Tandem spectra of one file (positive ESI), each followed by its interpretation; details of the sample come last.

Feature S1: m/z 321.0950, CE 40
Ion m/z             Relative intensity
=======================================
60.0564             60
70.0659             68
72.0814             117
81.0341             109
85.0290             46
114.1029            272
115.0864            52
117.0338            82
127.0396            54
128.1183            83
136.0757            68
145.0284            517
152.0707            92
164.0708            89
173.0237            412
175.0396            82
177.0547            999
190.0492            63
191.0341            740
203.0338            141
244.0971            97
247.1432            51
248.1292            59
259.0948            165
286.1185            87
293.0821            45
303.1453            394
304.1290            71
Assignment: Small ions: 128.1183 C6H14N3+, 127.0396 C6H7O3+, 115.0864 C5H11N2O+, 114.1029 C5H12N3+, 81.0341 C5H5O+, 72.0814 C4H10N+, 70.0659 C4H8N+. Formula: undetermined. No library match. The spectrum may be mixed. Observed at 5.3 min.

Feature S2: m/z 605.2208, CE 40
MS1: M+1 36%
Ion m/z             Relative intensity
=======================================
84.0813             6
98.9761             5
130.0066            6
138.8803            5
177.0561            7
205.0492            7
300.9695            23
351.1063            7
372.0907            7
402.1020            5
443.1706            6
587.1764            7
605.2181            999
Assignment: Precursor loses C6H10O5 to 443.1706. Small ions: 84.0813 C5H10N+. Often a marker: 84.0813 (lysine or pipecolate immonium); isomers are possible. Formula: undetermined. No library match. Observed at 5.4 min.

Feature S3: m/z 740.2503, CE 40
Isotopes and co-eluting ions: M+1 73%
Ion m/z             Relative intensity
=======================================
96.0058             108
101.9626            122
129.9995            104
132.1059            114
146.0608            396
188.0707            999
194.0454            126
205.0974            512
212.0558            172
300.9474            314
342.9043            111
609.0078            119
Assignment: Formula: undetermined. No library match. Observed at 5.2 min.

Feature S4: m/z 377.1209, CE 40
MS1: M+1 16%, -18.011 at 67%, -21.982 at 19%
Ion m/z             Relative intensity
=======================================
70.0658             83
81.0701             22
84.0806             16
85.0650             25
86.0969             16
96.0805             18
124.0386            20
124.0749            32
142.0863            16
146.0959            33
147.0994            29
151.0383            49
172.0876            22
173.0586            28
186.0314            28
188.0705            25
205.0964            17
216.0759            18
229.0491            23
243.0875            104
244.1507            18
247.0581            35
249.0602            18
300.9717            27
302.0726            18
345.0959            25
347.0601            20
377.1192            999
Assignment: Precursor loses CH4O to 345.0959. Small ions: 96.0805 C6H10N+, 86.0969 C5H12N+, 85.0650 C5H9O+, 84.0806 C5H10N+, 81.0701 C6H9+, 70.0658 C4H8N+. Often a marker: 86.0969 (leucine or isoleucine immonium), 84.0806 (lysine or pipecolate immonium), 70.0658 (proline immonium); isomers are possible. Formula: undetermined. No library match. Observed at 5.4 min.

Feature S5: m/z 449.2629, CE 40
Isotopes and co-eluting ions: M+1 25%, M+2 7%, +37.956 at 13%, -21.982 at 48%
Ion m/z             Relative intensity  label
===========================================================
69.0344             8                   C4H5O+
70.0657             16                  C4H8N+
72.0813             9                   C4H10N+
81.0702             7                   C6H9+
84.0447             8                   C4H6NO+
85.0291             12                  C4H5O2+
86.0969             15                  C5H12N+
104.1076            38                  C5H14NO+
106.0286            7                   C6H4NO+
107.0859            8                   C8H11+
121.1016            7                   C9H13+
124.0394            14                  C6H6NO2+
146.9820            9
181.0507            9                   C9H9O4+
215.1212            81
269.1001            7                   C11H18NaO6+
273.1312            47                  C11H22NaO6+
287.0555            74
287.1114            13
300.9460            15
300.9814            14
317.1739            33                  C17H26NaO4+
391.1147            30
413.0673            7
417.0824            8
431.2537            56                  C22H36N2NaO5+ (H2O lost)
431.3121            11
449.2641            999                 C22H38N2NaO6+ precursor
Assignment: C22H38N2NaO6+; most likely C22H38N2O6 as [M+Na]+. No structure assigned. Another ion of the same compound would help confirm this. Confidence 0.72. Observed at 5.5 min.

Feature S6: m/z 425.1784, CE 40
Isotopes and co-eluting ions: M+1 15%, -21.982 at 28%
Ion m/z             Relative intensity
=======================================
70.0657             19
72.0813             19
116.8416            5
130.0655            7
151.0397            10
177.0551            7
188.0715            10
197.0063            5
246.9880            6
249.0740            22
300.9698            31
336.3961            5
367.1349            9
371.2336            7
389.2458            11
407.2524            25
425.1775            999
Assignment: Small ions: 130.0655 C9H8N+, 72.0813 C4H10N+, 70.0657 C4H8N+. Often a marker: 130.0655 (indole methylene), 70.0657 (proline immonium); isomers are possible. Formula: undetermined. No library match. Observed at 5.2 min.

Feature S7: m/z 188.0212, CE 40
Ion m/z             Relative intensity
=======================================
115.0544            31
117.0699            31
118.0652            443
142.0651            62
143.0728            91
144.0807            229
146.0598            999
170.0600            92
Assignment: Formula: undetermined. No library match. The spectrum may be mixed. Observed at 5.2 min.

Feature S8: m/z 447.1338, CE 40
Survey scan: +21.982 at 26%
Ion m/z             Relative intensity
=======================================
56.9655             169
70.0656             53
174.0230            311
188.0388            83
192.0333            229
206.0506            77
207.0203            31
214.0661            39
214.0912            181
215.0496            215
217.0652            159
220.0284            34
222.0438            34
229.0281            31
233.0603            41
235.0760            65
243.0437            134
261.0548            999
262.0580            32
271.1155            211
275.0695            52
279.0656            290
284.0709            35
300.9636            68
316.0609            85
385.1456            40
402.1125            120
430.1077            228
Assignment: Precursor loses NH3 to 430.1077, CH3NO to 402.1125. Ranked ion formulas (unconfirmed): C20H23N4O6S+ 0.81. The first would be C20H22N4O6S as [M+H]+. Assuming C20H23N4O6S+: fragments: 430.1077 C20H20N3O6S+, 402.1125 C19H20N3O5S+, 275.0695 C10H15N2O5S+, 271.1155 C17H19OS+, 192.0333 C6H10NO4S+, 188.0388 C7H10NO3S+, 174.0230 C6H8NO3S+, 70.0656 C4H8N+. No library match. Observed at 5.2 min.

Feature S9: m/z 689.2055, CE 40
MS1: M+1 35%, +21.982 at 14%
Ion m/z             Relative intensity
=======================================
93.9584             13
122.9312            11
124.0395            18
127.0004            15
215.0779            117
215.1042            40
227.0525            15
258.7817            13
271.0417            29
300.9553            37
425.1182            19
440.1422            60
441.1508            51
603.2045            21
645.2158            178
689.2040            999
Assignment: Precursor loses CO2 to 645.2158, C3H2O3 to 603.2045. Small ions: 124.0395 C6H6NO2+. Formula: undetermined. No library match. Observed at 5.5 min.

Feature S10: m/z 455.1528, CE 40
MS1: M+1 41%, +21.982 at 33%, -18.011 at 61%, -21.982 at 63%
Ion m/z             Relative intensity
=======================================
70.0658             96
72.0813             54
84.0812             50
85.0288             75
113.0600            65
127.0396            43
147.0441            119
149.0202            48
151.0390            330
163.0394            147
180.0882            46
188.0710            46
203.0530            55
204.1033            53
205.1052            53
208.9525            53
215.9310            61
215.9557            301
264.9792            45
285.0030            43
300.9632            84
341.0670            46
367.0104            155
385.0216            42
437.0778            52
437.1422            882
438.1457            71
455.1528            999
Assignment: Precursor loses H2O to 437.1422. Small ions: 113.0600 C6H9O2+, 85.0288 C4H5O2+, 84.0812 C5H10N+, 72.0813 C4H10N+, 70.0658 C4H8N+. Formula: undetermined. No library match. Observed at 5.2 min.

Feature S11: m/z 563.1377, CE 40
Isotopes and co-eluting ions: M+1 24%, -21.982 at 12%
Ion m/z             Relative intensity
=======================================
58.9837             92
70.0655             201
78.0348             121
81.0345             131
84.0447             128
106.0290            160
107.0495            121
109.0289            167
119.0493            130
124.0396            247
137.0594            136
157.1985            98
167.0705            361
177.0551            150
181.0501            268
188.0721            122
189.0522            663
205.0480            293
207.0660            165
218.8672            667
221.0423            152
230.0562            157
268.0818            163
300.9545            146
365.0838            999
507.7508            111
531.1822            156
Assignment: Small ions: 124.0396 C6H6NO2+, 109.0289 C6H5O2+, 107.0495 C7H7O+, 84.0447 C4H6NO+, 70.0655 C4H8N+. Often a marker: 70.0655 (proline immonium); isomers are possible. Formula: undetermined. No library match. Observed at 5.4 min.

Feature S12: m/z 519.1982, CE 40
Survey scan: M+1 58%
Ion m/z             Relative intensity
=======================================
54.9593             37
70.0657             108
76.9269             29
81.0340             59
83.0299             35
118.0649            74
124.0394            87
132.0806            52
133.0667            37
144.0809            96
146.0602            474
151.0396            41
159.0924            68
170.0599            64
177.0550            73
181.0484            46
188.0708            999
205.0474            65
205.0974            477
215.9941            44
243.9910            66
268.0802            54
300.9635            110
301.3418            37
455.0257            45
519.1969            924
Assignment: Small ions: 159.0924 C10H11N2+, 144.0809 C10H10N+, 132.0806 C9H10N+, 118.0649 C8H8N+, 81.0340 C5H5O+, 70.0657 C4H8N+. Ranked ion formulas (unconfirmed): C24H29F2N6O3S+ 0.11. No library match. Observed at 5.2 min.

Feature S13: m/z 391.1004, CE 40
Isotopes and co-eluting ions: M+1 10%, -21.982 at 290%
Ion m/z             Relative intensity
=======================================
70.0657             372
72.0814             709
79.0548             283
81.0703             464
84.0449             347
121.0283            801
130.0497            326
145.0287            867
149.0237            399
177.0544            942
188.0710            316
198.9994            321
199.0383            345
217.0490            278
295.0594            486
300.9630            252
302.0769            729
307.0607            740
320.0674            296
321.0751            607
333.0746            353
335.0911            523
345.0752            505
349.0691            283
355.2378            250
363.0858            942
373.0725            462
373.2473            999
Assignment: Small ions: 130.0497 C5H8NO3+, 84.0449 C4H6NO+, 81.0703 C6H9+, 79.0548 C6H7+, 72.0814 C4H10N+, 70.0657 C4H8N+. Often a marker: 84.0449 (glutamate or glutamine fragment), 70.0657 (proline immonium); isomers are possible. Formula: undetermined. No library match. Observed at 5.4 min.

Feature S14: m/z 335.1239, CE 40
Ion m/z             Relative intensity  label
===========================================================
70.0658             999                 C4H8N+
112.0872            472
136.0757            33
147.0441            42                  C9H7O2+
162.0545            39
174.0913            40                  C11H12NO+
175.0391            51                  C10H7O3+
186.0922            37
200.0708            29
207.0655            50                  C11H11O4+
214.0869            61                  C13H12NO2+
229.0974            37
242.0807            31
243.1128            35
245.0920            46                  C13H13N2O3+ (C3H6O3 lost)
246.0762            30
259.0834            35
260.0921            55                  C14H14NO4+ (C2H5NO2 lost)
271.1076            86                  C15H15N2O3+ (CH2O2 + H2O lost)
287.1042            28
289.1185            36
290.1022            274                 C15H16NO5+ (CH3NO lost)
299.1024            36
300.0871            43                  C16H14NO5+ (H2O + NH3 lost)
303.1411            37
317.1143            49                  C16H17N2O5+ (H2O lost)
318.0958            52
335.1234            57                  C16H19N2O6+ precursor
Assignment: Tentative composition C16H19N2O6+. Confidence 0.63. The spectrum may be mixed. Observed at 5.2 min.

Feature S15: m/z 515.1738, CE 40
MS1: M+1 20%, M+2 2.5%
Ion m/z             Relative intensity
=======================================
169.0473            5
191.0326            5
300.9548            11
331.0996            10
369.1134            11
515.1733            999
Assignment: The ion is C21H32NaO13+. Observed at 5.2 min.

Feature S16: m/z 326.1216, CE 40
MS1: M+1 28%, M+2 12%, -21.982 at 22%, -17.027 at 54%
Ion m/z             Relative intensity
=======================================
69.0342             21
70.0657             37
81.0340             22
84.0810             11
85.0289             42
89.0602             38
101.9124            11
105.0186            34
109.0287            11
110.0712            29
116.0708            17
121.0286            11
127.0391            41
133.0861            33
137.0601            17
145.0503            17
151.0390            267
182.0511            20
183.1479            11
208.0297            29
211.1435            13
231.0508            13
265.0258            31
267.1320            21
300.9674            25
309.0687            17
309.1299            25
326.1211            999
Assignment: Small ions: 133.0861 C6H13O3+, 116.0708 C5H10NO2+, 110.0712 C5H8N3+, 105.0186 C3H5O4+, 89.0602 C4H9O2+, 85.0289 C4H5O2+, 81.0340 C5H5O+, 70.0657 C4H8N+, 69.0342 C4H5O+. Ranked ion formulas (unconfirmed): C13H21NNaO7+ 0.13. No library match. Observed at 5.3 min.

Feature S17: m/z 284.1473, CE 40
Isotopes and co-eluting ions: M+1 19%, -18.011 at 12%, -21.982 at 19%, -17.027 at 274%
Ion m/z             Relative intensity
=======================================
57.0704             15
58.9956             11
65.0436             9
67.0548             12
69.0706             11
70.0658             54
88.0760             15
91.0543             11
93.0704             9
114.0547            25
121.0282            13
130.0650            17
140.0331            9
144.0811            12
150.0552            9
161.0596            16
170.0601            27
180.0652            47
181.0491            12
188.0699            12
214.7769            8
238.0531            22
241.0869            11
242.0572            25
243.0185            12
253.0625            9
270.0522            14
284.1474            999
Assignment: Small ions: 144.0811 C10H10N+, 130.0650 C9H8N+, 114.0547 C5H8NO2+, 93.0704 C7H9+, 91.0543 C7H7+, 88.0760 C4H10NO+, 70.0658 C4H8N+, 69.0706 C5H9+, 67.0548 C5H7+, 57.0704 C4H9+. Often a marker: 130.0650 (indole methylene), 91.0543 (benzyl or tropylium), 70.0658 (proline immonium); isomers are possible. Formula: undetermined. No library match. Observed at 5.5 min.

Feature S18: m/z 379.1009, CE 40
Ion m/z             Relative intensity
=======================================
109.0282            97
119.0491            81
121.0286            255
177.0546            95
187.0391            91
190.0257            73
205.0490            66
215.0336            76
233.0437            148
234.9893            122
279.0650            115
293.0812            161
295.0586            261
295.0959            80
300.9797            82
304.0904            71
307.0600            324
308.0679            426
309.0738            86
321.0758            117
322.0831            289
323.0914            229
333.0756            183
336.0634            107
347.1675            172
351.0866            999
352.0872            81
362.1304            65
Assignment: Reads as metal adduct ion. Confidence 0.50. The spectrum may be mixed. Observed at 5.3 min.

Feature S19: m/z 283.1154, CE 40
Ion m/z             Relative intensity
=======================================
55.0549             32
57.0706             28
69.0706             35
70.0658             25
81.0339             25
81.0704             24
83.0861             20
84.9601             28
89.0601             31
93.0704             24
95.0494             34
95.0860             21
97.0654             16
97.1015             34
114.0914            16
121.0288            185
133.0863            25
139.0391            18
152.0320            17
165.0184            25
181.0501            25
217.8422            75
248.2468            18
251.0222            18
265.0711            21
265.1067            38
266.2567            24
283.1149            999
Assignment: Small ions: 133.0863 C6H13O3+, 97.1015 C7H13+, 97.0654 C6H9O+, 95.0860 C7H11+, 95.0494 C6H7O+, 93.0704 C7H9+, 89.0601 C4H9O2+, 83.0861 C6H11+, 81.0704 C6H9+, 81.0339 C5H5O+, 70.0658 C4H8N+, 69.0706 C5H9+, 57.0706 C4H9+, 55.0549 C4H7+. Often a marker: 89.0601 (polyethylene glycol unit); isomers are possible. Formula: undetermined. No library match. The spectrum may be mixed. Observed at 5.3 min.

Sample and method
Sample origin: Triticum aestivum
Acquired on: Thermo Q Exactive HF-X Orbitrap
Material: grain
Extract: 80% methanol
Method: positive polarity, C18
Strain: Zhengmai 7698
This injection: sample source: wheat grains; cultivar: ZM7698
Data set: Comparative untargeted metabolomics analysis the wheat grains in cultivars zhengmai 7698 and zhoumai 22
